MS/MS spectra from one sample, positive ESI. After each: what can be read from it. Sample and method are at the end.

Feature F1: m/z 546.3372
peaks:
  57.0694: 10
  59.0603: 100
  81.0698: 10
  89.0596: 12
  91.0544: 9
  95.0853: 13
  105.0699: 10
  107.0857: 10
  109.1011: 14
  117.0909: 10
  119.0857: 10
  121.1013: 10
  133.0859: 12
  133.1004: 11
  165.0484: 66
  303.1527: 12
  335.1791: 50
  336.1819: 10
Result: Fragments with one fitting formula: 121.1013 C9H13+, 119.0857 C9H11+, 117.0909 C6H13O2+, 109.1011 C8H13+, 107.0857 C8H11+, 105.0699 C8H9+, 95.0853 C7H11+, 91.0544 C7H7+, 89.0596 C4H9O2+, 81.0698 C6H9+, 59.0603 C2H7N2+. Elutes at 786 s.

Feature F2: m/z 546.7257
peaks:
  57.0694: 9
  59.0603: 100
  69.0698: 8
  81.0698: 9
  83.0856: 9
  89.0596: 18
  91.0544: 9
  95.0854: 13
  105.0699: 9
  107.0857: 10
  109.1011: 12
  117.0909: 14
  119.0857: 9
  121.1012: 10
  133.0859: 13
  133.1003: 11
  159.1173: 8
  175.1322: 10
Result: Fragments with one fitting formula: 159.1173 C12H15+, 121.1012 C9H13+, 119.0857 C9H11+, 117.0909 C6H13O2+, 109.1011 C8H13+, 107.0857 C8H11+, 105.0699 C8H9+, 95.0854 C7H11+, 91.0544 C7H7+, 89.0596 C4H9O2+, 83.0856 C6H11+, 81.0698 C6H9+, 69.0698 C5H9+, 59.0603 C2H7N2+. Elutes at 788 s.

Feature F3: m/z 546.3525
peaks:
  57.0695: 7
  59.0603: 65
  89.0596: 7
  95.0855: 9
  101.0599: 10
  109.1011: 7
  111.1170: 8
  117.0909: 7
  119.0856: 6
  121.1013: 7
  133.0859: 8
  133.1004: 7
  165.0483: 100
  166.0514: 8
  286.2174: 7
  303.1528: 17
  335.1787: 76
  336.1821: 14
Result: Fragments with one fitting formula: 121.1013 C9H13+, 119.0856 C9H11+, 117.0909 C6H13O2+, 111.1170 C8H15+, 109.1011 C8H13+, 101.0599 C5H9O2+, 95.0855 C7H11+, 89.0596 C4H9O2+, 59.0603 C2H7N2+, 57.0695 C4H9+. Elutes at 785 s.

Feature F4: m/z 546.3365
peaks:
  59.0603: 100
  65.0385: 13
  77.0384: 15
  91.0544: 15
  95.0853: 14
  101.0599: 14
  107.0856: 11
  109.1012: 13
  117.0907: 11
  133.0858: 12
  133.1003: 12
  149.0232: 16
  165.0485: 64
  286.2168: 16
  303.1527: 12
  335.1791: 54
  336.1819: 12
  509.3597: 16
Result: Fragments with one fitting formula: 149.0232 C8H5O3+, 117.0907 C6H13O2+, 109.1012 C8H13+, 107.0856 C8H11+, 101.0599 C5H9O2+, 95.0853 C7H11+, 91.0544 C7H7+, 77.0384 C6H5+, 65.0385 C5H5+, 59.0603 C2H7N2+. Elutes at 780 s.

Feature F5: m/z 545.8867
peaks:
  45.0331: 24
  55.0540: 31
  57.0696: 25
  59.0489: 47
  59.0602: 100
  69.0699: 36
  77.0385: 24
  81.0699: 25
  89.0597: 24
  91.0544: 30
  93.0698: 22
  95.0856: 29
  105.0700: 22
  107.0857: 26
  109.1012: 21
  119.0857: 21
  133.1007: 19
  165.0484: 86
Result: Fragments with one fitting formula: 119.0857 C9H11+, 109.1012 C8H13+, 107.0857 C8H11+, 105.0700 C8H9+, 95.0856 C7H11+, 93.0698 C7H9+, 91.0544 C7H7+, 89.0597 C4H9O2+, 81.0699 C6H9+, 77.0385 C6H5+, 69.0699 C5H9+, 59.0602 C2H7N2+, 59.0489 C3H7O+, 57.0696 C4H9+, 55.0540 C4H7+, 45.0331 C2H5O+. Elutes at 780 s.

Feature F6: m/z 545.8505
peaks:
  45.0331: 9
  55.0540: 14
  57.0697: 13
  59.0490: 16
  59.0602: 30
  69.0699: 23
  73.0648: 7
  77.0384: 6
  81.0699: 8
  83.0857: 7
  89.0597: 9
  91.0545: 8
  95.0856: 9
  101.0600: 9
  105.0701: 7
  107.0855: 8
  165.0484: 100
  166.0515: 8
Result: Fragments with one fitting formula: 107.0855 C8H11+, 105.0701 C8H9+, 101.0600 C5H9O2+, 95.0856 C7H11+, 91.0545 C7H7+, 89.0597 C4H9O2+, 83.0857 C6H11+, 81.0699 C6H9+, 77.0384 C6H5+, 73.0648 C4H9O+, 69.0699 C5H9+, 59.0602 C2H7N2+, 59.0490 C3H7O+, 57.0697 C4H9+, 55.0540 C4H7+, 45.0331 C2H5O+. Elutes at 784 s.

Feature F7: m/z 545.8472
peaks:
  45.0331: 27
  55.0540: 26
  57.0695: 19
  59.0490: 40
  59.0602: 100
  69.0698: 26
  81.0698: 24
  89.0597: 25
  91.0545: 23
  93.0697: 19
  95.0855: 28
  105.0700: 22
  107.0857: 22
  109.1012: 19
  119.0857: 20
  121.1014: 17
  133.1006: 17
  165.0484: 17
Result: Fragments with one fitting formula: 121.1014 C9H13+, 119.0857 C9H11+, 109.1012 C8H13+, 107.0857 C8H11+, 105.0700 C8H9+, 95.0855 C7H11+, 93.0697 C7H9+, 91.0545 C7H7+, 89.0597 C4H9O2+, 81.0698 C6H9+, 69.0698 C5H9+, 59.0602 C2H7N2+, 59.0490 C3H7O+, 57.0695 C4H9+, 55.0540 C4H7+, 45.0331 C2H5O+. Elutes at 787 s.

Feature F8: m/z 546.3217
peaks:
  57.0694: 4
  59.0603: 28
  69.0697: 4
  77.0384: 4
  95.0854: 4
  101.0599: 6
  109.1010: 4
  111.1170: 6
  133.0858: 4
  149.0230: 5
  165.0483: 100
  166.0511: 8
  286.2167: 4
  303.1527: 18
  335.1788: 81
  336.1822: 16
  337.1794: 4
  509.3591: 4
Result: Fragments with one fitting formula: 111.1170 C8H15+, 101.0599 C5H9O2+, 59.0603 C2H7N2+. Elutes at 781 s.

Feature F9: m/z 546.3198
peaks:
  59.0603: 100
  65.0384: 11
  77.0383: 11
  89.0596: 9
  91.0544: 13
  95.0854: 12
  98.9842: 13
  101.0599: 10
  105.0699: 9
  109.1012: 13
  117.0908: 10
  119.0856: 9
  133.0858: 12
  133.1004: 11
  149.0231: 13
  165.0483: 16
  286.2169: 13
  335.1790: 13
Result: Fragments with one fitting formula: 149.0231 C8H5O3+, 119.0856 C9H11+, 117.0908 C6H13O2+, 109.1012 C8H13+, 105.0699 C8H9+, 101.0599 C5H9O2+, 95.0854 C7H11+, 91.0544 C7H7+, 89.0596 C4H9O2+, 77.0383 C6H5+, 65.0384 C5H5+, 59.0603 C2H7N2+. Elutes at 779 s.

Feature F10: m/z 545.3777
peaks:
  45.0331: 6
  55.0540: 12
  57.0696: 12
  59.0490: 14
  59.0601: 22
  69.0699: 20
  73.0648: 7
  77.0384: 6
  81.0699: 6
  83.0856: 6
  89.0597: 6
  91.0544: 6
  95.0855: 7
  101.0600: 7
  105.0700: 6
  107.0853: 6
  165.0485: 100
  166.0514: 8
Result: Fragments with one fitting formula: 107.0853 C8H11+, 105.0700 C8H9+, 101.0600 C5H9O2+, 95.0855 C7H11+, 91.0544 C7H7+, 89.0597 C4H9O2+, 83.0856 C6H11+, 81.0699 C6H9+, 77.0384 C6H5+, 73.0648 C4H9O+, 69.0699 C5H9+, 59.0601 C2H7N2+, 59.0490 C3H7O+, 57.0696 C4H9+, 55.0540 C4H7+, 45.0331 C2H5O+. Ranked ion formulas (unconfirmed): C32H53N2O3S+ (96% of fragment height). Elutes at 782 s.

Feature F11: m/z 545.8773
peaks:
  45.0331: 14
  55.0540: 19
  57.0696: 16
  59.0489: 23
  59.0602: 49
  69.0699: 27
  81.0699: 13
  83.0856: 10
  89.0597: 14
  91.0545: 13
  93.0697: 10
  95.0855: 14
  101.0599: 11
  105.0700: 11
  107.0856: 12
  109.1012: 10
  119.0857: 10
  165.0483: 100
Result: Fragments with one fitting formula: 119.0857 C9H11+, 109.1012 C8H13+, 107.0856 C8H11+, 105.0700 C8H9+, 101.0599 C5H9O2+, 95.0855 C7H11+, 93.0697 C7H9+, 91.0545 C7H7+, 89.0597 C4H9O2+, 83.0856 C6H11+, 81.0699 C6H9+, 69.0699 C5H9+, 59.0602 C2H7N2+, 59.0489 C3H7O+, 57.0696 C4H9+, 55.0540 C4H7+, 45.0331 C2H5O+. Elutes at 784 s.

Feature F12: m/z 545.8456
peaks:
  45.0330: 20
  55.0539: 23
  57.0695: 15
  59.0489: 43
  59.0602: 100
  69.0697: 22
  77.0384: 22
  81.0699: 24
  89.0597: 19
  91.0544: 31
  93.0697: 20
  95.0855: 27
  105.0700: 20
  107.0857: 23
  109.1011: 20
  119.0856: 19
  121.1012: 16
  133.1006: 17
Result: Fragments with one fitting formula: 121.1012 C9H13+, 119.0856 C9H11+, 109.1011 C8H13+, 107.0857 C8H11+, 105.0700 C8H9+, 95.0855 C7H11+, 93.0697 C7H9+, 91.0544 C7H7+, 89.0597 C4H9O2+, 81.0699 C6H9+, 77.0384 C6H5+, 69.0697 C5H9+, 59.0602 C2H7N2+, 59.0489 C3H7O+, 57.0695 C4H9+, 55.0539 C4H7+. Elutes at 778 s.

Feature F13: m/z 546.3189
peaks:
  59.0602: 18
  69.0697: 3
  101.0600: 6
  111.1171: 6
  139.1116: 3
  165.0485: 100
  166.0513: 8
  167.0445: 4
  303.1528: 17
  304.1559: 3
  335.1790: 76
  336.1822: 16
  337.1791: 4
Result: Fragments with one fitting formula: 111.1171 C8H15+, 101.0600 C5H9O2+, 59.0602 C2H7N2+. Elutes at 782 s.

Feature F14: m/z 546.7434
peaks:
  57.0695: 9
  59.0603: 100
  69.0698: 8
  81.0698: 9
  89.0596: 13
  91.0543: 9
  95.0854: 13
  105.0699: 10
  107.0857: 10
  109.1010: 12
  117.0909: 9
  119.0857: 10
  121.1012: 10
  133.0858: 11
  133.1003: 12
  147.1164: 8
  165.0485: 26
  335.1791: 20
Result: Fragments with one fitting formula: 121.1012 C9H13+, 119.0857 C9H11+, 117.0909 C6H13O2+, 109.1010 C8H13+, 107.0857 C8H11+, 105.0699 C8H9+, 95.0854 C7H11+, 91.0543 C7H7+, 89.0596 C4H9O2+, 81.0698 C6H9+, 69.0698 C5H9+, 59.0603 C2H7N2+, 57.0695 C4H9+. Elutes at 787 s.

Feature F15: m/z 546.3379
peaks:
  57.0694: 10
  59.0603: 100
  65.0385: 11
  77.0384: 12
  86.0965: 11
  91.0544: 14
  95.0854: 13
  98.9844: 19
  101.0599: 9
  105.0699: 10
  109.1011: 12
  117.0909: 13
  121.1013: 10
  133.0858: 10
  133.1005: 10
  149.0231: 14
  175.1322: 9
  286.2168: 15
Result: Fragments with one fitting formula: 149.0231 C8H5O3+, 121.1013 C9H13+, 117.0909 C6H13O2+, 109.1011 C8H13+, 105.0699 C8H9+, 101.0599 C5H9O2+, 95.0854 C7H11+, 91.0544 C7H7+, 86.0965 C5H12N+, 77.0384 C6H5+, 65.0385 C5H5+, 59.0603 C2H7N2+. Elutes at 778 s.

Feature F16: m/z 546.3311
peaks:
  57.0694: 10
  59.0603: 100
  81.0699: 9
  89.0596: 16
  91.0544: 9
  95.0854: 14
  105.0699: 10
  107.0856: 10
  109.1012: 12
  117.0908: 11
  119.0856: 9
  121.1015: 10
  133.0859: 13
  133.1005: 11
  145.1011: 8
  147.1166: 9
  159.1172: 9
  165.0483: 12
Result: Fragments with one fitting formula: 159.1172 C12H15+, 147.1166 C11H15+, 145.1011 C11H13+, 121.1015 C9H13+, 119.0856 C9H11+, 117.0908 C6H13O2+, 109.1012 C8H13+, 107.0856 C8H11+, 105.0699 C8H9+, 95.0854 C7H11+, 91.0544 C7H7+, 89.0596 C4H9O2+, 81.0699 C6H9+, 59.0603 C2H7N2+, 57.0694 C4H9+. Elutes at 787 s.

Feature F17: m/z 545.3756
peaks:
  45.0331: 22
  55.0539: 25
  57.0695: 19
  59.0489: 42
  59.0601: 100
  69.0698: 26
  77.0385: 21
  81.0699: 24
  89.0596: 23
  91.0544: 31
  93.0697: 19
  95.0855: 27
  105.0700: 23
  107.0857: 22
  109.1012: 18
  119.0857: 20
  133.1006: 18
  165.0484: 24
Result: Fragments with one fitting formula: 119.0857 C9H11+, 109.1012 C8H13+, 107.0857 C8H11+, 105.0700 C8H9+, 95.0855 C7H11+, 93.0697 C7H9+, 91.0544 C7H7+, 89.0596 C4H9O2+, 81.0699 C6H9+, 77.0385 C6H5+, 69.0698 C5H9+, 59.0601 C2H7N2+, 59.0489 C3H7O+, 57.0695 C4H9+, 55.0539 C4H7+, 45.0331 C2H5O+. Elutes at 779 s.

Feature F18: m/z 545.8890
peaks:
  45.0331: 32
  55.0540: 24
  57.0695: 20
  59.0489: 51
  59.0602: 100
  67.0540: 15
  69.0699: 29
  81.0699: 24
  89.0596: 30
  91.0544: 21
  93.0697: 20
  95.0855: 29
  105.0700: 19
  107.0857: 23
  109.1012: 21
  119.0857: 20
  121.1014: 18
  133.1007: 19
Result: Fragments with one fitting formula: 121.1014 C9H13+, 119.0857 C9H11+, 109.1012 C8H13+, 107.0857 C8H11+, 105.0700 C8H9+, 95.0855 C7H11+, 93.0697 C7H9+, 91.0544 C7H7+, 89.0596 C4H9O2+, 81.0699 C6H9+, 69.0699 C5H9+, 67.0540 C5H7+, 59.0602 C2H7N2+, 59.0489 C3H7O+, 57.0695 C4H9+, 55.0540 C4H7+, 45.0331 C2H5O+. Elutes at 788 s.

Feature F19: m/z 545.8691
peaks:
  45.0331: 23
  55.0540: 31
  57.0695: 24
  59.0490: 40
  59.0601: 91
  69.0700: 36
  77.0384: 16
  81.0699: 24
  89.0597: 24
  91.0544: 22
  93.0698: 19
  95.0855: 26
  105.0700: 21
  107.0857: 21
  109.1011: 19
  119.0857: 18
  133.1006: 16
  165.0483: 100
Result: Fragments with one fitting formula: 119.0857 C9H11+, 109.1011 C8H13+, 107.0857 C8H11+, 105.0700 C8H9+, 95.0855 C7H11+, 93.0698 C7H9+, 91.0544 C7H7+, 89.0597 C4H9O2+, 81.0699 C6H9+, 77.0384 C6H5+, 69.0700 C5H9+, 59.0601 C2H7N2+, 59.0490 C3H7O+, 57.0695 C4H9+, 55.0540 C4H7+, 45.0331 C2H5O+. Elutes at 785 s.

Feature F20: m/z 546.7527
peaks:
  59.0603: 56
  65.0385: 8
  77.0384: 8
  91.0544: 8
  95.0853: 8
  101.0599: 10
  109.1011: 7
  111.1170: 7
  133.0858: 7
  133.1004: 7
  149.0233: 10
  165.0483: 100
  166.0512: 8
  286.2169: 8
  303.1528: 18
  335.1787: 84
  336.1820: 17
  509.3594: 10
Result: Fragments with one fitting formula: 111.1170 C8H15+, 109.1011 C8H13+, 101.0599 C5H9O2+, 95.0853 C7H11+, 91.0544 C7H7+, 77.0384 C6H5+, 65.0385 C5H5+, 59.0603 C2H7N2+. Elutes at 780 s.

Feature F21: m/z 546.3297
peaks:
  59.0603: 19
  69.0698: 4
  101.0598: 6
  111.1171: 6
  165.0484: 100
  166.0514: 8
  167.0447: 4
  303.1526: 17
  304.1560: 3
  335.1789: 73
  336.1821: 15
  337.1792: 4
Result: Fragments with one fitting formula: 111.1171 C8H15+, 101.0598 C5H9O2+, 59.0603 C2H7N2+. Elutes at 783 s.

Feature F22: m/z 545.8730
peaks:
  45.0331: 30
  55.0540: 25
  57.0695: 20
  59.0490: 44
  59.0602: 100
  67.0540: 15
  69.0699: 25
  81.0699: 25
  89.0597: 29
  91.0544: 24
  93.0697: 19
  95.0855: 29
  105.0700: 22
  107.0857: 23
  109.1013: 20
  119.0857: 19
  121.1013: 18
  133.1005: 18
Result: Fragments with one fitting formula: 121.1013 C9H13+, 119.0857 C9H11+, 109.1013 C8H13+, 107.0857 C8H11+, 105.0700 C8H9+, 95.0855 C7H11+, 93.0697 C7H9+, 91.0544 C7H7+, 89.0597 C4H9O2+, 81.0699 C6H9+, 69.0699 C5H9+, 67.0540 C5H7+, 59.0602 C2H7N2+, 59.0490 C3H7O+, 57.0695 C4H9+, 55.0540 C4H7+, 45.0331 C2H5O+. Elutes at 788 s.

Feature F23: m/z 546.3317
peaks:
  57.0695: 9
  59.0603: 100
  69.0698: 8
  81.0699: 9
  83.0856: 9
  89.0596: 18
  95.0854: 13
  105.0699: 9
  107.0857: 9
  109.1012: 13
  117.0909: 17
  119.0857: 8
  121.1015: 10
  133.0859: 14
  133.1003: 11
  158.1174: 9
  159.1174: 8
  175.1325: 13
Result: Fragments with one fitting formula: 159.1174 C12H15+, 158.1174 C8H16NO2+, 121.1015 C9H13+, 119.0857 C9H11+, 117.0909 C6H13O2+, 109.1012 C8H13+, 107.0857 C8H11+, 105.0699 C8H9+, 95.0854 C7H11+, 89.0596 C4H9O2+, 83.0856 C6H11+, 81.0699 C6H9+, 69.0698 C5H9+, 59.0603 C2H7N2+, 57.0695 C4H9+. Elutes at 789 s.

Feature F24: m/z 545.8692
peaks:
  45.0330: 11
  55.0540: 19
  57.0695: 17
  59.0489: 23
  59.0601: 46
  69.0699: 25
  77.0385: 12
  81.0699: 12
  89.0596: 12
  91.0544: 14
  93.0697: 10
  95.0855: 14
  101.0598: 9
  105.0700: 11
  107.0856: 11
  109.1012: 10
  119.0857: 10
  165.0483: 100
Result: Fragments with one fitting formula: 119.0857 C9H11+, 109.1012 C8H13+, 107.0856 C8H11+, 105.0700 C8H9+, 101.0598 C5H9O2+, 95.0855 C7H11+, 93.0697 C7H9+, 91.0544 C7H7+, 89.0596 C4H9O2+, 81.0699 C6H9+, 77.0385 C6H5+, 69.0699 C5H9+, 59.0601 C2H7N2+, 59.0489 C3H7O+, 57.0695 C4H9+, 55.0540 C4H7+. Elutes at 781 s.

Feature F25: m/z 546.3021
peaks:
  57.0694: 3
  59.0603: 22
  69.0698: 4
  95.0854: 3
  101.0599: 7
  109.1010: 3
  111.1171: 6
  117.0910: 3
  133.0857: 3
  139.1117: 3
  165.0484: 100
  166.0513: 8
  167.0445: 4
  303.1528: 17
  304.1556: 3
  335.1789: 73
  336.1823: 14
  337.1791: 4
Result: Fragments with one fitting formula: 111.1171 C8H15+, 101.0599 C5H9O2+, 59.0603 C2H7N2+. Elutes at 783 s.

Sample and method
Organism listed for the study: Water
Study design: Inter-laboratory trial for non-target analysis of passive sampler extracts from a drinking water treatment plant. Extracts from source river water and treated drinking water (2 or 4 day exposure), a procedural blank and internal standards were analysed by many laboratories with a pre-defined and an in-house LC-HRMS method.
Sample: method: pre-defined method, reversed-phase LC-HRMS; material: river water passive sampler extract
